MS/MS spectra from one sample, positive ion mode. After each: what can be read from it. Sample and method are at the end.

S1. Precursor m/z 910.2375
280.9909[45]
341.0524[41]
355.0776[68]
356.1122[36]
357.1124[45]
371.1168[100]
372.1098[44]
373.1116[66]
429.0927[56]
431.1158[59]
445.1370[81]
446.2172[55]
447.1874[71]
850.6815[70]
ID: Likely siloxane background ion. This scan alone may not settle the call. tR 1268 s.

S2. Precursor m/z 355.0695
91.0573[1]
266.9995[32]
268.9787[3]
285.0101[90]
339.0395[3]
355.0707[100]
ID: Likely siloxane background ion. tR 1241 s.

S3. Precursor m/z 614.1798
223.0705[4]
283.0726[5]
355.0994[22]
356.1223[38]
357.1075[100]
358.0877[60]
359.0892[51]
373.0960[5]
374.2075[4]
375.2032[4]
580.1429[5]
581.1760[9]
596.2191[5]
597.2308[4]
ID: Candidate ion formulas, none certain: C29H32N3O10S+ 0.11. tR 1241 s.

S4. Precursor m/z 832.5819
146.9821[43] "C2H5NaO4P+"
203.1801[2]
341.3059[9] "C21H41O3+"
469.2701[2]
489.2389[5] "C25H39NaO6P+"
627.5358[16] "C41H71O4+"
649.5181[100]
773.5105[14] "C43H75NaO8P+ (C3H9N lost)"
832.5848[4] "C46H84NNaO8P+ precursor"
ID: A weak lead: PC 38:4, C46H84NO8P, [M+Na]+. tR 1256 s.

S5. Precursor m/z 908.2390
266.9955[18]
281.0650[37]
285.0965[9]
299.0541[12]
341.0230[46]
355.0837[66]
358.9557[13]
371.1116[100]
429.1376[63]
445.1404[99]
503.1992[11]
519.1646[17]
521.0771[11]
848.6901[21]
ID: Likely siloxane background ion. This scan alone may not settle the call. tR 1267 s.

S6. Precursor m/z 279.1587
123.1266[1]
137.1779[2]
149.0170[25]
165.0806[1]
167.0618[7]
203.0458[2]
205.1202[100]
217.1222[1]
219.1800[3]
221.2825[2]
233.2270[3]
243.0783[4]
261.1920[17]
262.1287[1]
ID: Ion formula probably C16H23O4+. This scan alone may not settle the call. Much of the strong signal is not assigned to this ion. tR 1261 s.

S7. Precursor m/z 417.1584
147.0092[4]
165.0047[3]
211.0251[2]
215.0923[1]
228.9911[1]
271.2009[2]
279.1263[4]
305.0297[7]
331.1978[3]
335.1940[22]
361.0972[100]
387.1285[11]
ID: Ion formula probably C22H26ClN2O4+. This scan alone may not settle the call. tR 1231 s.

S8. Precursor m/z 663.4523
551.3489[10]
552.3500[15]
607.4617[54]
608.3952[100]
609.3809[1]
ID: The ion is C42H64O4P+. This scan alone may not settle the call. tR 1279 s.

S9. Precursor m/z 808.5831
146.9822[60] "C2H5NaO4P+"
184.0739[6]
265.2531[2]
467.2547[4]
504.3466[2]
526.3278[2]
603.5359[34] "C39H71O4+"
625.5178[100]
749.5106[61] "C41H75NaO8P+ (C3H9N lost)"
808.5851[39] "C44H84NNaO8P+ precursor"
ID: Ion formula probably C44H84NNaO8P+. Likely class: Glycerophospholipids. tR 1258 s.

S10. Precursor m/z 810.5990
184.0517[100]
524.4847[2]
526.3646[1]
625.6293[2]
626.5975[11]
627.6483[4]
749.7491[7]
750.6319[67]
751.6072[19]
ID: Likely the lipid PC 38:4 (C46H84NO8P, [M+H]+). tR 1249 s.

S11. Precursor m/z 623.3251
117.0101[100]
147.0209[20] "C5H8O3P+"
159.0209[12] "C6H8O3P+"
165.0314[17] "C5H10O4P+"
211.0525[10] "C10H12O3P+"
215.0836[18] "C10H16O3P+"
215.1435[10] "C15H19O+"
323.1777[14] "C18H28O3P+"
331.0866[16] "C14H21O5P2+"
353.1885[33] "C19H30O4P+"
361.0970[63] "C15H23O6P2+"
371.1987[16]
387.1492[26] "C18H29O5P2+"
417.1597[96] "C19H31O6P2+"
ID: Ion formula probably C33H53O7P2+. This ion alone may not settle the call. tR 1233 s.

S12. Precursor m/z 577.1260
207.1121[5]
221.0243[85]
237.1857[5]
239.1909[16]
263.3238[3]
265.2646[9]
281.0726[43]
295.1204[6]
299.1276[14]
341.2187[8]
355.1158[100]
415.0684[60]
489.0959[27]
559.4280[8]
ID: Likely siloxane background ion. This scan alone may not settle the call. tR 1243 s.

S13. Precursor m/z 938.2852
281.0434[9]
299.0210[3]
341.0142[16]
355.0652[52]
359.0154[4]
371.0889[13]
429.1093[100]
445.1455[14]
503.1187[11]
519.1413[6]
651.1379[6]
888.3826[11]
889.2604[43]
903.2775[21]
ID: Likely siloxane background ion. This scan alone may not settle the call. tR 1235 s.

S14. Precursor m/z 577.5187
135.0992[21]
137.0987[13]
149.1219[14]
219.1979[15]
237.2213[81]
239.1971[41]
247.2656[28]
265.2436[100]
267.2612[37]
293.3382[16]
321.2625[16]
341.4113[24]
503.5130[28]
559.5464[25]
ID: Ion formula probably C37H69O4+. tR 1268 s.

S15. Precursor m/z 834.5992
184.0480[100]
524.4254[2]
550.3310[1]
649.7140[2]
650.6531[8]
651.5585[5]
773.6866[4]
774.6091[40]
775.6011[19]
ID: The ion is C48H85NO8P+. This scan alone may not settle the call. tR 1231 s.

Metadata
Organism: Homo sapiens
Instrument: LTQ Orbitrap Velos
Sample: treatment: Ebola virus infection; extract: chloroform/methanol lipid phase (MPLEx); time: 0 h; method: lipidomics LC-MS/MS positive mode, LTQ Orbitrap Velos; material: hepatocarcinoma cell line cells
Study: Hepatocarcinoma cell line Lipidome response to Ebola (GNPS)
